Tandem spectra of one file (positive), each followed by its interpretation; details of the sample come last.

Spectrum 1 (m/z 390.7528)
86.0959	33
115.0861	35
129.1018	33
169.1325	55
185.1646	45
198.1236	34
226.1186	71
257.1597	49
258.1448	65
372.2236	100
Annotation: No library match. No confident formula. Small ions: 129.1018 C6H13N2O+, 115.0861 C5H11N2O+, 86.0959 C5H12N+. RT 2.8 min.

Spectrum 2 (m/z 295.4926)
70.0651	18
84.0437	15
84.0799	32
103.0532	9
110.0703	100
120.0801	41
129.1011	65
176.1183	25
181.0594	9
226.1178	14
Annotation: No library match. No confident formula. Small ions: 84.0799 C5H10N+, 84.0437 C4H6NO+, 70.0651 C4H8N+. RT 2.8 min.

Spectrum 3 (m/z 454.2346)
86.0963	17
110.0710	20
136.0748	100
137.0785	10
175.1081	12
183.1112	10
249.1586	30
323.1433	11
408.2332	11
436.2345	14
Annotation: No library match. No confident formula. Small ions: 86.0963 C5H12N+. RT 2.8 min.

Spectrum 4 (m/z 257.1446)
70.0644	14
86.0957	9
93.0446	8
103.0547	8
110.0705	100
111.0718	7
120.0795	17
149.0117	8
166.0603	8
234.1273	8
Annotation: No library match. No confident formula. Small ions: 93.0446 C5H5N2+, 86.0957 C5H12N+, 70.0644 C4H8N+. RT 2.8 min.

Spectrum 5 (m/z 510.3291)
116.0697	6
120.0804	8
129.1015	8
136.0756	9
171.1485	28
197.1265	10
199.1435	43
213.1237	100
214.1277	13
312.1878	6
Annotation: The ion is C25H44N5O6+. RT 2.9 min.

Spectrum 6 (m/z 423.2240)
86.0964	6	C5H12N+
132.1013	6	C6H14NO2+
136.0746	100	C8H10NO+
137.0788	8
147.0417	7
181.0966	22	C9H13N2O2+
197.1291	8
202.0858	6	C12H12NO2+
242.1495	18	C11H20N3O3+
243.1317	7	C11H19N2O4+
Annotation: Likely formula C20H30N4O6 ([M+H]+, ion C20H31N4O6+). This scan alone may not settle the call. Confidence 0.70. RT 2.9 min.
Ranked candidates for C20H30N4O6 [M+H]+: NCCCCN(CCCN)C(=O)C(Cc1ccc(O)cc1)NC(=O)C1OC1C(=O)O, p=0.10 | Tyr-Gln-Leu, CC(C)CC(NC(=O)C(CCC(N)=O)NC(=O)C(N)Cc1ccc(O)cc1)C(=O)O, p=0.07 | Gln-Tyr-Ile, CCC(C)C(NC(=O)C(Cc1ccc(O)cc1)NC(=O)C(N)CCC(N)=O)C(=O)O, p=0.03 | other, p=0.80

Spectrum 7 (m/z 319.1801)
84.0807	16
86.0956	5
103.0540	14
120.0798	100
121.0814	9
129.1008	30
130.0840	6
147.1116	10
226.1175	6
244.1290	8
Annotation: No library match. Tentative formulas, best first: C21H23N2O+, score 0.66. Top candidate: [M+H]+ of C21H22N2O. Under C21H23N2O+: assigned ions: 129.1008 C6H13N2O+, 120.0798 C8H10N+, 103.0540 C8H7+, 86.0956 C5H12N+, 84.0807 C5H10N+. RT 2.9 min.

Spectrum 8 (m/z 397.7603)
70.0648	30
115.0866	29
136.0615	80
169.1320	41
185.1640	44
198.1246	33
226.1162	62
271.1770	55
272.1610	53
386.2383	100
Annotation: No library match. No confident formula. Small ions: 115.0866 C5H11N2O+, 70.0648 C4H8N+. RT 2.9 min.

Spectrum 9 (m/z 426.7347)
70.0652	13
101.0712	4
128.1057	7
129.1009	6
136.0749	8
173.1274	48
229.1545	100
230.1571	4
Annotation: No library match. No confident formula. Small ions: 136.0749 C8H10NO+, 70.0652 C4H8N+. RT 2.9 min.

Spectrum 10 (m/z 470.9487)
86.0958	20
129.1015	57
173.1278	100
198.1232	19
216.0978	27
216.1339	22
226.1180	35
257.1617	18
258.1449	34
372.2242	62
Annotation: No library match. No confident formula. Small ions: 173.1278 C8H17N2O2+, 129.1015 C6H13N2O+, 86.0958 C5H12N+. RT 3.0 min.

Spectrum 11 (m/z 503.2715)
86.0949	31
102.0558	14
129.1026	11
132.1005	26	C6H14NO2+
197.1278	26	C10H17N2O2+
215.1387	61	C10H19N2O3+
231.0975	25
243.1330	100	C11H19N2O4+
259.0934	12	C13H13N3O3+•
372.1761	18
Annotation: Tentatively CC(C)CC(N)C(=O)NC(CCC(=O)O)C(=O)NC(CCC(=O)O)C(=O)NC(CC(C)C)C(=O)O or a related isomer (C22H38N4O9, [M+H]+). Likely class: Polypeptides. Confidence 0.52. RT 3.0 min.
Ranked candidates for C22H38N4O9 [M+H]+: CC(C)CC(N)C(=O)NC(CCC(=O)O)C(=O)NC(CCC(=O)O)C(=O)NC(CC(C)C)C(=O)O, p=0.34 | other, p=0.66

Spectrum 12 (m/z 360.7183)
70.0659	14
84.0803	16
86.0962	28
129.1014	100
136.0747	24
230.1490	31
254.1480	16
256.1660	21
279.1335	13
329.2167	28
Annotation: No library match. No confident formula. Small ions: 129.1014 C6H13N2O+, 86.0962 C5H12N+, 84.0803 C5H10N+. RT 3.0 min.

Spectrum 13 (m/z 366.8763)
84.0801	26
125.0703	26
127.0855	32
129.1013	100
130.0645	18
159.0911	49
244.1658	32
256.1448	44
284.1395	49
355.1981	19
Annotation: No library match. No confident formula. Small ions: 159.0911 C10H11N2+, 130.0645 C9H8N+, 125.0703 C6H9N2O+, 84.0801 C5H10N+. RT 3.0 min.

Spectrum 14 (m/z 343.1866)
84.0805	14	C5H10N+
86.0958	100	C5H12N+
110.0703	30
120.0807	12	C8H10N+
144.1015	12	C7H14NO2+
161.1295	8
199.1794	36	C11H23N2O+
200.1816	11
231.1708	10
258.1794	11
Annotation: Tentative composition C16H27N2O6+. Another ion of the same compound would help confirm this. Confidence 0.88. RT 3.0 min.

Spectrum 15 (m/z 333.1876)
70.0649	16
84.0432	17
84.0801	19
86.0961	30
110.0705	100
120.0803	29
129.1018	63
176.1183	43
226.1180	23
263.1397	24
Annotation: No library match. No confident formula. Small ions: 129.1018 C6H13N2O+, 120.0803 C8H10N+, 110.0705 C5H8N3+, 86.0961 C5H12N+, 84.0801 C5H10N+, 70.0649 C4H8N+. RT 3.0 min.

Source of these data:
Source: Mus musculus
Mass spectrometer: impact
Study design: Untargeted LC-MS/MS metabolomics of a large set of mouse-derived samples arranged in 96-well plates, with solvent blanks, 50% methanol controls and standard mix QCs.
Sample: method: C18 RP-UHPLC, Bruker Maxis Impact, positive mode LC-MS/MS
Keywords: GNPS, Metabolomics, mus musculus
